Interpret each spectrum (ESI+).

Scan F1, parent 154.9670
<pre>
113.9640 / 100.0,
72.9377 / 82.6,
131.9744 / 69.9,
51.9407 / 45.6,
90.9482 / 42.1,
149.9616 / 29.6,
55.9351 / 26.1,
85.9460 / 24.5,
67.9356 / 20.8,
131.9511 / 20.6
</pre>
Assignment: Likely inorganic or metal-containing ion. (p = 0.80). Retention time: 18 s.

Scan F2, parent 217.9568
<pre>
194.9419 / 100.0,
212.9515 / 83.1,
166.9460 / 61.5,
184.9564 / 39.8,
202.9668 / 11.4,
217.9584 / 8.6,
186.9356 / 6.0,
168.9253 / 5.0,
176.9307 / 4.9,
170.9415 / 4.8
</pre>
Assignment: Likely inorganic or metal-containing ion. (p = 0.80). Retention time: 19 s.

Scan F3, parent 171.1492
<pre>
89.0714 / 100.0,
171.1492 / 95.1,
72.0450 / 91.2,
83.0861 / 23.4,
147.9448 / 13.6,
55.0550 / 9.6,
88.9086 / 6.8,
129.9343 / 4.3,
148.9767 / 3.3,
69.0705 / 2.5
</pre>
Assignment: Likely formula C9H18N2O ([M+H]+, ion C9H19N2O+). (p = 0.89). Retention time: 22 s.
Ranked candidates for C9H18N2O [M+H]+: 3-Cyclohexyl-1,1-dimethylurea, CN(C)C(=O)NC1CCCCC1 (0.14) | something else (0.86)
Peaks: 55.0550 C4H7+ | 72.0450 C3H6NO+ loss of C6H13N | 83.0861 C6H11+ loss of C3H8N2O | 89.0714 C3H9N2O+ loss of C6H10 | 171.1492 C9H19N2O+ (precursor)

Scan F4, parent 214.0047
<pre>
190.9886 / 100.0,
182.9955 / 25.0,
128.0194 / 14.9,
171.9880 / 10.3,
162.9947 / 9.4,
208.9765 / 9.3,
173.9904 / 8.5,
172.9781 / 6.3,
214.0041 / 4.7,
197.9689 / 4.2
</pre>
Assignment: Likely inorganic or metal-containing ion. This scan alone may not settle the call. (p = 0.78). Retention time: 34 s.

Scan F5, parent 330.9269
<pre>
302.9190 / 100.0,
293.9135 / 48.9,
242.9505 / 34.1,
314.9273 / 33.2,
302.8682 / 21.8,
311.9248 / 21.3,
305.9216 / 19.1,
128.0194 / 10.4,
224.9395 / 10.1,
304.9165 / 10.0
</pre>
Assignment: Likely inorganic or metal-containing ion. (p = 0.65). Retention time: 35 s.

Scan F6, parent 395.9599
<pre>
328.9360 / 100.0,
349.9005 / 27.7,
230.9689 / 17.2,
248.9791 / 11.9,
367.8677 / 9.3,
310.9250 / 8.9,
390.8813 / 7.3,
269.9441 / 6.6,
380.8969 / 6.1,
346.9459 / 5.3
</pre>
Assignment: Likely inorganic or metal-containing ion. (p = 0.80). Retention time: 35 s.

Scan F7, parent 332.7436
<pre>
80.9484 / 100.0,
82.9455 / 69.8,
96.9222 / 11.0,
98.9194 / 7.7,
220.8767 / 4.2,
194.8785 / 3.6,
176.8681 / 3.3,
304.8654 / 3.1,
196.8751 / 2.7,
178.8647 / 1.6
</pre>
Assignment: Likely inorganic or metal-containing ion. (p = 0.80). Retention time: 41 s.

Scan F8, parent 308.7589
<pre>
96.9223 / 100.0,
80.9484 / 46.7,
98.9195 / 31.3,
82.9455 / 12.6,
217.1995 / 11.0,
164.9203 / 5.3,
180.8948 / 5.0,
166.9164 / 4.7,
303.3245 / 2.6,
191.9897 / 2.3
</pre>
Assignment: Likely inorganic or metal-containing ion. (p = 0.80). Retention time: 43 s.

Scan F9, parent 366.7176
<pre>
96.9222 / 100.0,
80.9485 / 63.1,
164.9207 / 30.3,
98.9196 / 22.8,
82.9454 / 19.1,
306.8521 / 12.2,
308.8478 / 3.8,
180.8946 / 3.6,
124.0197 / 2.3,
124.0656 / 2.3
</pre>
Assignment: Likely inorganic or metal-containing ion. (p = 0.80). Retention time: 43 s.

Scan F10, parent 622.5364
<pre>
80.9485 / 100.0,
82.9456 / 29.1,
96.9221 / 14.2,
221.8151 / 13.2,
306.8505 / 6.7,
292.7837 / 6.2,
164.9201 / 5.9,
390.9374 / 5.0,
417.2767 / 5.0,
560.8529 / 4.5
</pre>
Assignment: Likely inorganic or metal-containing ion. (p = 0.80). Retention time: 43 s.

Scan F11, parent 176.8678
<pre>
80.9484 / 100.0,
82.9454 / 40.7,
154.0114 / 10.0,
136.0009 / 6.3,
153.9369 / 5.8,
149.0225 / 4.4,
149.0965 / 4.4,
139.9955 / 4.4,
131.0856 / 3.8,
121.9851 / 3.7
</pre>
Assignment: Likely inorganic or metal-containing ion. (p = 0.80). Retention time: 44 s.

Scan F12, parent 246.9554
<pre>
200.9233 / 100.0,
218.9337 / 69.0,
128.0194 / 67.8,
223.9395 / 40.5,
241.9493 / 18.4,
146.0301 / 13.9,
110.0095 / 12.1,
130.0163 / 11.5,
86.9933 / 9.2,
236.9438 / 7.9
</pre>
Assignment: Likely inorganic or metal-containing ion. (p = 0.80). Retention time: 44 s.

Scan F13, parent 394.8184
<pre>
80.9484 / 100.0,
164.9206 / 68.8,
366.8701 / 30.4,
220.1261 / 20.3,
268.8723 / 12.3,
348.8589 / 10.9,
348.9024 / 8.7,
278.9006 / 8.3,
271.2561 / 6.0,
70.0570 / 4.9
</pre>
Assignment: Likely inorganic or metal-containing ion. (p = 0.80). Retention time: 45 s.

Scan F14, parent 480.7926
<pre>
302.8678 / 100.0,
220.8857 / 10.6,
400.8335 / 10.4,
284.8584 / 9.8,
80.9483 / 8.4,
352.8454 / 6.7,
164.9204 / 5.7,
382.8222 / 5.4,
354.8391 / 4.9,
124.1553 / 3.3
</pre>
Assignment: Likely inorganic or metal-containing ion. (p = 0.80). Retention time: 48 s.

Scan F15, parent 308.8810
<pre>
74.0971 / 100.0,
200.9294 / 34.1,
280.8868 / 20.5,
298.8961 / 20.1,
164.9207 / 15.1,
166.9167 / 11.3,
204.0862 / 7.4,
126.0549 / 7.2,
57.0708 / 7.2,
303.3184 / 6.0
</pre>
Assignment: Likely inorganic or metal-containing ion. This scan alone may not settle the call. (p = 0.78). Retention time: 48 s.

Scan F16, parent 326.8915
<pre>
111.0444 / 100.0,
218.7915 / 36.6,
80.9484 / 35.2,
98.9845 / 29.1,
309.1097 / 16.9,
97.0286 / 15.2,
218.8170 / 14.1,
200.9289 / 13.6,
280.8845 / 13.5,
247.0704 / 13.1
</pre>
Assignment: Likely inorganic or metal-containing ion. This scan alone may not settle the call. (p = 0.78). Retention time: 49 s.

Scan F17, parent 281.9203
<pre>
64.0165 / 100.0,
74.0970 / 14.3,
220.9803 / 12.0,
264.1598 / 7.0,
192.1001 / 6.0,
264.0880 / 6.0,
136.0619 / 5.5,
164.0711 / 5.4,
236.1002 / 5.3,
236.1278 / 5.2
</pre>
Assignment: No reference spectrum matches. No formula scored well. Fragments with one fitting formula: 74.0970 C4H12N+. Retention time: 52 s.

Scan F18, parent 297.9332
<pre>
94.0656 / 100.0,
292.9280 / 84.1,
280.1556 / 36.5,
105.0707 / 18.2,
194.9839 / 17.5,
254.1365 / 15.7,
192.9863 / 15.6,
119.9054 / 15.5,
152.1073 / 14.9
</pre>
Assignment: Likely inorganic or metal-containing ion. This scan alone may not settle the call. (p = 0.78). Retention time: 52 s.

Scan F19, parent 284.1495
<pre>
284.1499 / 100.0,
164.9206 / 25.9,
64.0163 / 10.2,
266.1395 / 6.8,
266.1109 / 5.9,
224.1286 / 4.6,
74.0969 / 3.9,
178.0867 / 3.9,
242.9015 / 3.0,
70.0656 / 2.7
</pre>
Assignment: Tentative composition C14H22NO5+. This ion alone may not settle the call. Retention time: 54 s.

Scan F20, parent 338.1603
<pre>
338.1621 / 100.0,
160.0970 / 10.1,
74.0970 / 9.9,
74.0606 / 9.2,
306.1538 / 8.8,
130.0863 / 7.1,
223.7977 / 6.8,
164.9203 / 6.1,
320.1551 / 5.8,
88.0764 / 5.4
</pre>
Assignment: Tentative composition C17H24NO6+. This scan alone may not settle the call. (p = 0.78). Retention time: 56 s.
Ranked candidates for C17H25NO7 [M+H-H2O]+: Emiglitate, CCOC(=O)c1ccc(OCCN2CC(O)C(O)C(O)C2CO)cc1 (0.15) | something else (0.85)
Peaks: 74.0606 C3H8NO+ | 74.0970 C4H12N+ | 88.0764 C4H10NO+ | 130.0863 C6H12NO2+ | 160.0970 C7H14NO3+ | 338.1621 C17H24NO6+ (precursor)

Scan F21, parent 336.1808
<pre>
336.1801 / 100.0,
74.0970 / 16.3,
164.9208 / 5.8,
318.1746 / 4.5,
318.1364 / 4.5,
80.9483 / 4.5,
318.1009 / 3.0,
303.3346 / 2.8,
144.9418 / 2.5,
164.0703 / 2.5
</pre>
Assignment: Tentative composition C18H26NO5+. This scan alone may not settle the call. Retention time: 60 s.

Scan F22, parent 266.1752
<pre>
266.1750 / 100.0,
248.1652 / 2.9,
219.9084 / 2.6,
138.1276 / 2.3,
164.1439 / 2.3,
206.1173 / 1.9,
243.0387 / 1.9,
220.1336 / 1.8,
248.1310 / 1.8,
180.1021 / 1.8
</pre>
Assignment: Likely formula C15H23NO3 ([M+H]+, ion C15H24NO3+). (p = 0.84). Retention time: 62 s.
Peaks: 138.1276 C9H16N+ | 164.1439 C11H18N+ | 180.1021 C10H14NO2+ loss of C5H10O | 206.1173 C12H16NO2+ loss of C3H8O | 220.1336 C13H18NO2+ loss of C2H6O | 248.1652 C15H22NO2+ loss of H2O | 266.1750 C15H24NO3+ (precursor)

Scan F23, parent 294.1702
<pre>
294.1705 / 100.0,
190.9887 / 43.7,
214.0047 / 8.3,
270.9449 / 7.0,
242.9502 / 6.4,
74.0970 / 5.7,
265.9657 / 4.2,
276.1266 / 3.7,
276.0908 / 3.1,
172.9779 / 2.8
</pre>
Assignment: Tentative composition C16H24NO4+. This ion alone may not settle the call. Retention time: 63 s.

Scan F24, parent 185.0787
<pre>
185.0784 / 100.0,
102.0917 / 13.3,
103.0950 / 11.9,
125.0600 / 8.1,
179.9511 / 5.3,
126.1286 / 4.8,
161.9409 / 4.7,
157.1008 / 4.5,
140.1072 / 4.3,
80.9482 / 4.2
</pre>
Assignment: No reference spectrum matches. No formula scored well. Retention time: 64 s.

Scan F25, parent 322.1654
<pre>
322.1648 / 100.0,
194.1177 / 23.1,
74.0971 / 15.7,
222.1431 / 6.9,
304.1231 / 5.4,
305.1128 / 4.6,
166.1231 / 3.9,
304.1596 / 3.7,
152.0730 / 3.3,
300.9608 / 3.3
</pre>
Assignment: Tentative composition C17H24NO5+. This scan alone may not settle the call. (p = 0.79). Retention time: 66 s.
Peaks: 74.0971 C4H12N+ | 166.1231 C10H16NO+ | 194.1177 C11H16NO2+ | 322.1648 C17H24NO5+ (precursor)

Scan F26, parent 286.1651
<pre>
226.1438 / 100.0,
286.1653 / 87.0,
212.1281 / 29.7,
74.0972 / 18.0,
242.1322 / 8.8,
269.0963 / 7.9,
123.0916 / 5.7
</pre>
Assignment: Tentative composition C14H24NO5+. (p = 0.80). Retention time: 66 s.
Ranked candidates for C14H23NO5 [M+H]+: CCOC(=O)C1CC2CC(O)CCC2CN1C(=O)OC (0.31) | CC(C)C(NC(=O)CC1(CC(=O)O)CCCC1)C(=O)O (0.04) | something else (0.65)
Peaks: 74.0972 C4H12N+ | 212.1281 C11H18NO3+ loss of C3H6O2 | 226.1438 C12H20NO3+ loss of C2H4O2 | 286.1653 C14H24NO5+ (precursor)

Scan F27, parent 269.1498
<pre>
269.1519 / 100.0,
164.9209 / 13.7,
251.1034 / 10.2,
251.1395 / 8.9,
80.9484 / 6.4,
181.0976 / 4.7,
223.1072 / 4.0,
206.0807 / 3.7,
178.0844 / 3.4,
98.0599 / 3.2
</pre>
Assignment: Tentative composition C13H21N2O4+. This ion alone may not settle the call. Retention time: 66 s.

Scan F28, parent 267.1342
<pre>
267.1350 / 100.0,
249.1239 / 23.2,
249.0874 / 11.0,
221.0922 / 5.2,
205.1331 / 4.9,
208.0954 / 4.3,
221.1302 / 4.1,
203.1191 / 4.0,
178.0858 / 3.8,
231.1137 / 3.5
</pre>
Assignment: Likely formula C13H18N2O4 ([M+H]+, ion C13H19N2O4+). (p = 0.80). Retention time: 69 s.
Peaks: 203.1191 C12H15N2O+ loss of CH2O2 + H2O | 221.0922 C11H13N2O3+ loss of C2H6O | 231.1137 C13H15N2O2+ loss of 2 H2O | 249.1239 C13H17N2O3+ loss of H2O | 267.1350 C13H19N2O4+ (precursor)

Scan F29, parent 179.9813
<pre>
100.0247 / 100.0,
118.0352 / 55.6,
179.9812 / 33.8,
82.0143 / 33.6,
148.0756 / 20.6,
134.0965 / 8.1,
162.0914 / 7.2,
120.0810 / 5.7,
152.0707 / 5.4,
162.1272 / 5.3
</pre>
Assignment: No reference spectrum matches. No formula scored well. Mass differences fit SO3 to 100.0247. Retention time: 74 s.

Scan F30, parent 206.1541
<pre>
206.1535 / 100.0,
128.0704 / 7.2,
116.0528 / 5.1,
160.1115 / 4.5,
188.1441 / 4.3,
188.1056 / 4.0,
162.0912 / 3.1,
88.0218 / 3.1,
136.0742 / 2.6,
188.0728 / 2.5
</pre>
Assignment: Tentative composition C13H20NO+. Retention time: 76 s.

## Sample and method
Source given for the study: environmental samples
MS platform: Q Exactive
Sample: setting: CTD cast seawater; material: seawater dissolved organic matter (PPL extract); method: LC-MS/MS positive mode, Q Exactive
Study: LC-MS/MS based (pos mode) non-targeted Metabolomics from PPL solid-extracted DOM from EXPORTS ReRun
